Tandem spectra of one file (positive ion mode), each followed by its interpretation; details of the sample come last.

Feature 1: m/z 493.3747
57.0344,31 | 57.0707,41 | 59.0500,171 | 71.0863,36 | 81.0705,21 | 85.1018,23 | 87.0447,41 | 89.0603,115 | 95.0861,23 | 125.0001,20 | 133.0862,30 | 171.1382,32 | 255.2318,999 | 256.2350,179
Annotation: Small ions: 89.0603 C4H9O2+, 59.0500 C3H7O+. RT 2033 s.

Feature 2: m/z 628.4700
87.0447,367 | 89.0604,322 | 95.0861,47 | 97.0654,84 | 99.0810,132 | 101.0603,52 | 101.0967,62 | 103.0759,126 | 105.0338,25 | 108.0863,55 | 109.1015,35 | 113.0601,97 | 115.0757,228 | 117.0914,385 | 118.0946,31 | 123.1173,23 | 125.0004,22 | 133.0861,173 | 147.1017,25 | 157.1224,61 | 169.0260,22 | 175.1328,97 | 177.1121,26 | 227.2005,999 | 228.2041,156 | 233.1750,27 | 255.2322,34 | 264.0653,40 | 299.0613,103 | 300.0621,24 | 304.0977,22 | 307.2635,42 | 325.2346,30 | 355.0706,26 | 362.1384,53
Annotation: Small ions: 117.0914 C6H13O2+, 115.0757 C6H11O2+, 113.0601 C6H9O2+, 103.0759 C5H11O2+, 101.0967 C6H13O+, 101.0603 C5H9O2+, 99.0810 C6H11O+, 97.0654 C6H9O+, 89.0604 C4H9O2+, 87.0447 C4H7O2+. Commonly read as 89.0604 (polyethylene glycol unit), though other structures fit. RT 2034 s.

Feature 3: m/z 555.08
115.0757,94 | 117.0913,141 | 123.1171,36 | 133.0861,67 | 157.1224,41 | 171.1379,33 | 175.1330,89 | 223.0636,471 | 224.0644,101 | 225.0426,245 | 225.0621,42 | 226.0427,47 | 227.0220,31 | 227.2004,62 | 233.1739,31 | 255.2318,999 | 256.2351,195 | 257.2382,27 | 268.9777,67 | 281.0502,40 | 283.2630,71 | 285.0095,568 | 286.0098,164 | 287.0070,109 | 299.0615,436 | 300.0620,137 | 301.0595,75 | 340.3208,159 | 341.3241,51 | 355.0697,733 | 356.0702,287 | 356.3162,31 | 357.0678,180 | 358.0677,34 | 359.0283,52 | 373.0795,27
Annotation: Small ions: 117.0913 C6H13O2+, 115.0757 C6H11O2+. RT 2036 s.

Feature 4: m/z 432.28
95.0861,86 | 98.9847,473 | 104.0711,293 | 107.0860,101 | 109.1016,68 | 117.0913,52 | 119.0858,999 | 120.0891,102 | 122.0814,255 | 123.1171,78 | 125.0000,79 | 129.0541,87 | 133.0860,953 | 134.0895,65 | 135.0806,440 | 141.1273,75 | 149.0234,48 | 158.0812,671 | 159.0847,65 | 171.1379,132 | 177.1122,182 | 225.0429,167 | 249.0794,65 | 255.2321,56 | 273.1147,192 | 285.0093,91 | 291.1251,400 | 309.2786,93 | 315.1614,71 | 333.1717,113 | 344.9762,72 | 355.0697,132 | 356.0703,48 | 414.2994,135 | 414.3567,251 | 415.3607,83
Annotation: Small ions: 123.1171 C9H15+, 122.0814 C4H12NO3+, 119.0858 C9H11+, 117.0913 C6H13O2+, 109.1016 C8H13+, 107.0860 C8H11+, 104.0711 C4H10NO2+, 95.0861 C7H11+. RT 2036 s.

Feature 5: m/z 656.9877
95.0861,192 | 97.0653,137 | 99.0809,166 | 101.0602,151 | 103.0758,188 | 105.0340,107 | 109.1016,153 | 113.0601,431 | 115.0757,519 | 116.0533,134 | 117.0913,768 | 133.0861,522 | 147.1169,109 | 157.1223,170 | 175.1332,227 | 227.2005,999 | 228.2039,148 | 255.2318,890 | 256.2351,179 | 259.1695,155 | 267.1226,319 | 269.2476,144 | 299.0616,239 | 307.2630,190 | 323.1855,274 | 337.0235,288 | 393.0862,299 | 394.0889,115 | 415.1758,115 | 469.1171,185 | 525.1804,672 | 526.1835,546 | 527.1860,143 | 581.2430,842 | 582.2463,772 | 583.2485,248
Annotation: Small ions: 117.0913 C6H13O2+, 115.0757 C6H11O2+, 113.0601 C6H9O2+, 109.1016 C8H13+, 103.0758 C5H11O2+, 101.0602 C5H9O2+, 99.0809 C6H11O+, 97.0653 C6H9O+, 95.0861 C7H11+. RT 2036 s.

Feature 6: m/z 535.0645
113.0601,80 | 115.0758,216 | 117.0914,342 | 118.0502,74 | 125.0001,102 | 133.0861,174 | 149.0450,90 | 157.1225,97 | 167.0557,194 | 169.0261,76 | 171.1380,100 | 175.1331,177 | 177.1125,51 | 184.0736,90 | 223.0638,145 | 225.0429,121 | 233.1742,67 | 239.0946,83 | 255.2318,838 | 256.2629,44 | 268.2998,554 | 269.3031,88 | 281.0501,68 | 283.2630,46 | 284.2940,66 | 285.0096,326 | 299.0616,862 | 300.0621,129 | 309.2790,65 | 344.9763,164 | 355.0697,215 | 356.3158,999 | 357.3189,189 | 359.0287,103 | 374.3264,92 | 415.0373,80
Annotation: Small ions: 118.0502 C4H8NO3+, 117.0914 C6H13O2+, 115.0758 C6H11O2+, 113.0601 C6H9O2+. RT 2037 s.

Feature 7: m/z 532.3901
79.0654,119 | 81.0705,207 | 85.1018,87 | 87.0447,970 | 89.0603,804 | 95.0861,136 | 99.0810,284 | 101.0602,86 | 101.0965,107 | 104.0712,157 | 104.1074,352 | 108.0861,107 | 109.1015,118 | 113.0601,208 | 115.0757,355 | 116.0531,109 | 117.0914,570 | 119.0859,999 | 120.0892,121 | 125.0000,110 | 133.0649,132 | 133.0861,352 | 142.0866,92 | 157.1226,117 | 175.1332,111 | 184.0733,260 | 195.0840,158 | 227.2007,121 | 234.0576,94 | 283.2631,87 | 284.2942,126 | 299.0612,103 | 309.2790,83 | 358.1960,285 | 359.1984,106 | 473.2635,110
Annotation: Small ions: 142.0866 C7H12NO2+, 119.0859 C9H11+, 117.0914 C6H13O2+, 115.0757 C6H11O2+, 113.0601 C6H9O2+, 109.1015 C8H13+, 104.1074 C5H14NO+, 104.0712 C4H10NO2+, 101.0965 C6H13O+, 101.0602 C5H9O2+, 99.0810 C6H11O+, 95.0861 C7H11+, 89.0603 C4H9O2+, 87.0447 C4H7O2+, 85.1018 C6H13+, 81.0705 C6H9+. Commonly read as 104.1074 (choline), 89.0603 (polyethylene glycol unit), though other structures fit. RT 2037 s.

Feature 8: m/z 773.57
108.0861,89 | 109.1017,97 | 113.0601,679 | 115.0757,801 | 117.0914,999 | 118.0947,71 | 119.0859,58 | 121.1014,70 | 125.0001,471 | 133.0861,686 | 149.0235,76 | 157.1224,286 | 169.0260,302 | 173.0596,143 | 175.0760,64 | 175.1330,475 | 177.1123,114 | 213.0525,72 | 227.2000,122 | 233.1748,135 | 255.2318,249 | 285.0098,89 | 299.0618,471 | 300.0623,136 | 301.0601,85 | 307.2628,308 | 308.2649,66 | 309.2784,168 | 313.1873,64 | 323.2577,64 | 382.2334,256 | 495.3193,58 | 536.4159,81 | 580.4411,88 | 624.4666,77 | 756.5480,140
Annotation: Small ions: 121.1014 C9H13+, 119.0859 C9H11+, 117.0914 C6H13O2+, 115.0757 C6H11O2+, 113.0601 C6H9O2+, 109.1017 C8H13+. RT 2038 s.

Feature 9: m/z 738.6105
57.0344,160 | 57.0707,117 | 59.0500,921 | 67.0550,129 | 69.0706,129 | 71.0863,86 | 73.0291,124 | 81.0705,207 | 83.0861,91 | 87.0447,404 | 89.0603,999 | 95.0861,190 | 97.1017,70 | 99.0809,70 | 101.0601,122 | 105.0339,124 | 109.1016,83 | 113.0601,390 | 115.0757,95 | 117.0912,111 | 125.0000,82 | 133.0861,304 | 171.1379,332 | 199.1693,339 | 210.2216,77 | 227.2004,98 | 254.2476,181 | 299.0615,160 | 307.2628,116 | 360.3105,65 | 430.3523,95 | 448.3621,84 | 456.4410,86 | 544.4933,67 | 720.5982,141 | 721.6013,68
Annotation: Small ions: 117.0912 C6H13O2+, 115.0757 C6H11O2+, 113.0601 C6H9O2+, 109.1016 C8H13+, 101.0601 C5H9O2+, 99.0809 C6H11O+, 97.1017 C7H13+, 95.0861 C7H11+, 89.0603 C4H9O2+, 87.0447 C4H7O2+, 83.0861 C6H11+, 81.0705 C6H9+, 73.0291 C3H5O2+, 71.0863 C5H11+, 69.0706 C5H9+, 67.0550 C5H7+, 59.0500 C3H7O+, 57.0707 C4H9+, 57.0344 C3H5O+. Commonly read as 89.0603 (polyethylene glycol unit), though other structures fit. RT 2038 s.

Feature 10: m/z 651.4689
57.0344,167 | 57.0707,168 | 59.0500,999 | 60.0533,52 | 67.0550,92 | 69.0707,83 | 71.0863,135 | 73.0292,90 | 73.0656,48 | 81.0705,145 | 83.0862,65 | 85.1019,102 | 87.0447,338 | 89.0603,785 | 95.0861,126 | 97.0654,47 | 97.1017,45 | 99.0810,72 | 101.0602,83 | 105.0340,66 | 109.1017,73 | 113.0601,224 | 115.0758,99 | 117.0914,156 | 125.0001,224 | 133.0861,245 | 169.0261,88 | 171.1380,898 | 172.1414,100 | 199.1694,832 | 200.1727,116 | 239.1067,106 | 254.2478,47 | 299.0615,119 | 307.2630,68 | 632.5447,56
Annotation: Small ions: 117.0914 C6H13O2+, 115.0758 C6H11O2+, 113.0601 C6H9O2+, 109.1017 C8H13+, 101.0602 C5H9O2+, 99.0810 C6H11O+, 95.0861 C7H11+, 89.0603 C4H9O2+, 87.0447 C4H7O2+, 85.1019 C6H13+, 83.0862 C6H11+, 81.0705 C6H9+, 73.0292 C3H5O2+, 71.0863 C5H11+, 69.0707 C5H9+, 67.0550 C5H7+, 59.0500 C3H7O+, 57.0707 C4H9+, 57.0344 C3H5O+. Commonly read as 89.0603 (polyethylene glycol unit), though other structures fit. RT 2038 s.

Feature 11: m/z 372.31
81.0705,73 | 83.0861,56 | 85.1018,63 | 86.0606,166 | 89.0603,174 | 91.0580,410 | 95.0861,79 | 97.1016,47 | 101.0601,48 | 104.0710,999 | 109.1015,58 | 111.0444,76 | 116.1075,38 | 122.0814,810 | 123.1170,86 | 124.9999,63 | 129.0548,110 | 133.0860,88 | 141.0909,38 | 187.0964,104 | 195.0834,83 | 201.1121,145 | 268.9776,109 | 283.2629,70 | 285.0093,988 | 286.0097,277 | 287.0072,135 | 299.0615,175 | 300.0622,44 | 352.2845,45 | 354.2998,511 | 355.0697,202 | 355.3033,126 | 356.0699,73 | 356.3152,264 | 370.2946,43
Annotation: Small ions: 123.1170 C9H15+, 122.0814 C4H12NO3+, 111.0444 C6H7O2+, 109.1015 C8H13+, 104.0710 C4H10NO2+, 95.0861 C7H11+, 89.0603 C4H9O2+, 86.0606 C4H8NO+, 85.1018 C6H13+, 83.0861 C6H11+, 81.0705 C6H9+. Commonly read as 89.0603 (polyethylene glycol unit), though other structures fit. RT 2040 s.

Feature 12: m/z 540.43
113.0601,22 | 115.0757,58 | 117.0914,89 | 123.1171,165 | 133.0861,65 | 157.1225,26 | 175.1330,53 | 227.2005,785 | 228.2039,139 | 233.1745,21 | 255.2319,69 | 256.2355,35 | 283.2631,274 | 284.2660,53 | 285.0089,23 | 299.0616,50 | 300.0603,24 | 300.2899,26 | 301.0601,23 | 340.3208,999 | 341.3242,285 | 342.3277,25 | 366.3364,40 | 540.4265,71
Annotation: Small ions: 123.1171 C9H15+, 117.0914 C6H13O2+, 115.0757 C6H11O2+. RT 2040 s.

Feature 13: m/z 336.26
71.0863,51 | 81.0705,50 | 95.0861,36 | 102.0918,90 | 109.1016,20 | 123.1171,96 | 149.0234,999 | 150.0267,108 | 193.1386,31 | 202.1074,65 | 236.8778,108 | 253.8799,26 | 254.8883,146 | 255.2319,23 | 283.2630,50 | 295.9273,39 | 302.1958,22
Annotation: Small ions: 123.1171 C9H15+, 102.0918 C5H12NO+, 81.0705 C6H9+, 71.0863 C5H11+. RT 2041 s.

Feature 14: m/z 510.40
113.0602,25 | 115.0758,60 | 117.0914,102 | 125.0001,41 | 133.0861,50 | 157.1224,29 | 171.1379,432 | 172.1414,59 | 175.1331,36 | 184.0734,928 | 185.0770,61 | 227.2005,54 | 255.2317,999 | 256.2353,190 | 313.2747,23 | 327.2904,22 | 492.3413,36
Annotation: Small ions: 117.0914 C6H13O2+, 115.0758 C6H11O2+. RT 2042 s.

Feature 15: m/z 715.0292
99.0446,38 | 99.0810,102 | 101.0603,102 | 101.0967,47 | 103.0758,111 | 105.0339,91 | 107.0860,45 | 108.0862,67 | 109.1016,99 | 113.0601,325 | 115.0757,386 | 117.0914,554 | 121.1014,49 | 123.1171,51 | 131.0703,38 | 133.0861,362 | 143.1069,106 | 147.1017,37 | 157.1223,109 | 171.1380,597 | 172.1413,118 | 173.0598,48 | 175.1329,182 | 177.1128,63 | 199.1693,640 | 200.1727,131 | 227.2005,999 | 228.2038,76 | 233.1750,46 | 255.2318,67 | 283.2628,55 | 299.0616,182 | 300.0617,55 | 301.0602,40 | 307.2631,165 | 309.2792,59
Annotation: Small ions: 123.1171 C9H15+, 117.0914 C6H13O2+, 115.0757 C6H11O2+, 113.0601 C6H9O2+, 109.1016 C8H13+, 103.0758 C5H11O2+, 101.0603 C5H9O2+, 99.0810 C6H11O+. RT 2042 s.

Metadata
Organism or sample type: Theonella swinhoei
Mass spectrometer: Q Exactive
Preparation in this study: Sponge extracts analysed by LC-MS on a Q Exactive; extraction phases and collision energy settings varied between runs.
Study: Theonella swinhoei (white chemotype)
Repository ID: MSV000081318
